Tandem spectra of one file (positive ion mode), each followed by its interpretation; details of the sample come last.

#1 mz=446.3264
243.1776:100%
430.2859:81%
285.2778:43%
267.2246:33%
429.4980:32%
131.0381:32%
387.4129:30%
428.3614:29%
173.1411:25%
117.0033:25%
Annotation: Best ion formula, uncertain: C27H44NO4+. This scan alone may not settle the call. Some main peaks are unassigned, so the spectrum may be mixed. It comes off at 948 s.

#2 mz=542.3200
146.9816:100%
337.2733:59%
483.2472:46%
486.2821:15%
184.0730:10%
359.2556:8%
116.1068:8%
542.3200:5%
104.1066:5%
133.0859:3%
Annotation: Losses from the precursor: C3H9N to 483.2472. Ion C26H50NNaO7P+, likely [M+Na]+ of C26H50NO7P; structure open. Estimated probability 0.94. It comes off at 948 s.

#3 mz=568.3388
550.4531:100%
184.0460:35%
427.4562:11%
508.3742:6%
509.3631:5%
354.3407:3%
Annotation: Composition C30H51NO7P+; not identified further. This scan alone may not settle the call. Some main peaks are unassigned, so the spectrum may be mixed. It comes off at 953 s.

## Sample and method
Source: Papio anubis
Acquired on: LTQ Orbitrap Velos (Thermo Scientific)
Preparation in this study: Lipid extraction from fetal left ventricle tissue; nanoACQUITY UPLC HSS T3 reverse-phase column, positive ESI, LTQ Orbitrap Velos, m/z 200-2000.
Sample: material: fetal cardiac tissue
Title: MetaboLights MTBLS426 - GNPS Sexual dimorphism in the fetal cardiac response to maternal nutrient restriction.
Keywords: Papio anubis
